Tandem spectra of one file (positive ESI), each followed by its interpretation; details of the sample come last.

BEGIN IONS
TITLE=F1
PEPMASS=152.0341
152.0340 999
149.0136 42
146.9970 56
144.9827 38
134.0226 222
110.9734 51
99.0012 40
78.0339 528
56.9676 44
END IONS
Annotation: Mass differences fit H2O to 134.0226, C2H2O3 to 78.0339. Small ions: 78.0339 C5H4N+. Formula candidates: C7H6NO3+ 0.91. The first would be C7H5NO3 as [M+H]+. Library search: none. It comes off at 1.1 min.

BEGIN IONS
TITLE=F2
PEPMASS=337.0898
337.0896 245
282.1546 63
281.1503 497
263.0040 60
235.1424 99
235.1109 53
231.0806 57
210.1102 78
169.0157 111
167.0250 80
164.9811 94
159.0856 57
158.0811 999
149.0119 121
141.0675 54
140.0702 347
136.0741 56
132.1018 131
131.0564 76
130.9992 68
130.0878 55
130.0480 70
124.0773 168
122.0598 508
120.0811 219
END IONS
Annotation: Small ions: 158.0811 C7H12NO3+, 140.0702 C7H10NO2+, 132.1018 C6H14NO2+, 122.0598 C7H8NO+, 120.0811 C8H10N+. Possible markers: 120.0811 (phenylalanine immonium). No formula scored well. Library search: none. It comes off at 0.8 min.

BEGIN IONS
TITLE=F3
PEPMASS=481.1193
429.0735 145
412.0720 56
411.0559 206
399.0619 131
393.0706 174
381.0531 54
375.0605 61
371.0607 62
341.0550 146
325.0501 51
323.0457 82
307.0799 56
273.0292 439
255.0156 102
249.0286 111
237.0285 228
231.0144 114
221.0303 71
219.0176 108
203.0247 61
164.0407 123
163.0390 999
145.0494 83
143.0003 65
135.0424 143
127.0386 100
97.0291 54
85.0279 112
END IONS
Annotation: Small ions: 145.0494 C6H9O4+, 127.0386 C6H7O3+, 85.0279 C4H5O2+. No formula scored well. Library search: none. It comes off at 2.2 min.

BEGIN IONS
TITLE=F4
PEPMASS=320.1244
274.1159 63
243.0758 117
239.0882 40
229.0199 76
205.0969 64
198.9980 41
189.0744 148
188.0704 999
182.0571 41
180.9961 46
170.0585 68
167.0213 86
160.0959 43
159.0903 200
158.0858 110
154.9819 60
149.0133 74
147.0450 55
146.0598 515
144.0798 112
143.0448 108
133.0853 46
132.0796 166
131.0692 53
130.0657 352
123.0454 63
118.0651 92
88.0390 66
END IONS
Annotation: Tentatively aspartyltryptophan, NC(CC(=O)O)C(=O)NC(Cc1c[nH]c2ccccc12)C(=O)O or a related isomer (C15H17N3O5, [M+H]+). Likely class: Carboxylic acids and derivatives. (p = 0.61). It comes off at 1.8 min.
Structure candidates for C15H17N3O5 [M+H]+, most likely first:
  0.61 aspartyltryptophan, NC(CC(=O)O)C(=O)NC(Cc1c[nH]c2ccccc12)C(=O)O
  0.04 NC(CC(=O)NC(Cc1c[nH]c2ccccc12)C(=O)O)C(=O)O
  0.35 other

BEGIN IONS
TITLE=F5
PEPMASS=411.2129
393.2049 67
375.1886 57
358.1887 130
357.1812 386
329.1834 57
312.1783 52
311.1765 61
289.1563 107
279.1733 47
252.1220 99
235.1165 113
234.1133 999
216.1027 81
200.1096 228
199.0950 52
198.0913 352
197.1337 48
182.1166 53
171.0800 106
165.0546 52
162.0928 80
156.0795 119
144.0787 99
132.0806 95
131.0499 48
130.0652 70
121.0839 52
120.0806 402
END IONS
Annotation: Mass differences fit 3 H2O to 357.1812. Ion formula probably C20H31N2O7+. A better scan would help confirm this. It comes off at 3.2 min.

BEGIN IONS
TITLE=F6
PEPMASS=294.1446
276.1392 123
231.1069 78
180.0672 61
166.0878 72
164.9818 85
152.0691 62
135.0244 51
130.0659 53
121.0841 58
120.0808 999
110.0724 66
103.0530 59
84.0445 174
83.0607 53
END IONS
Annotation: [M+H]+ of C14H19N3O4; probably Gln-Phe, NC(=O)CCC(N)C(=O)NC(Cc1ccccc1)C(=O)O or a near isomer. Likely class: Carboxylic acids and derivatives. (p = 0.73). It comes off at 0.9 min.
Structure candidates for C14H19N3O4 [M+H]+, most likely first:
  0.73 Gln-Phe, NC(=O)CCC(N)C(=O)NC(Cc1ccccc1)C(=O)O
  0.27 other

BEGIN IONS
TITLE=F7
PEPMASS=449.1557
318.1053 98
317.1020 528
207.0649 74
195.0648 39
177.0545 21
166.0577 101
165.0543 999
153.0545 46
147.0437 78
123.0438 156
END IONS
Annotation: Small ions: 123.0438 C7H7O2+. Formula candidates: C21H25N2O9+ 0.83. The first would be C21H24N2O9 as [M+H]+. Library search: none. It comes off at 2.5 min.

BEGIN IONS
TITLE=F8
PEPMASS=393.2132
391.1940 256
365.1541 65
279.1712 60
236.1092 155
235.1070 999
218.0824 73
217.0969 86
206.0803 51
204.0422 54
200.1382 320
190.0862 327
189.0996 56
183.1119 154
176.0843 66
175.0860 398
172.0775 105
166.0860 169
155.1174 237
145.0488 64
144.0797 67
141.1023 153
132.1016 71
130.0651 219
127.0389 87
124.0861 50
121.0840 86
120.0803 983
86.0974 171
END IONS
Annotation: Tentatively Leu-Asn-Phe, CC(C)CC(N)C(=O)NC(CC(N)=O)C(=O)NC(Cc1ccccc1)C(=O)O or a related isomer (C19H28N4O5, [M+H]+). Likely class: Polypeptides. (p = 0.52). It comes off at 3.3 min.

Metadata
Source: Malus domestica
Instrument: maXis
Material: apple cider
Strain: Granny
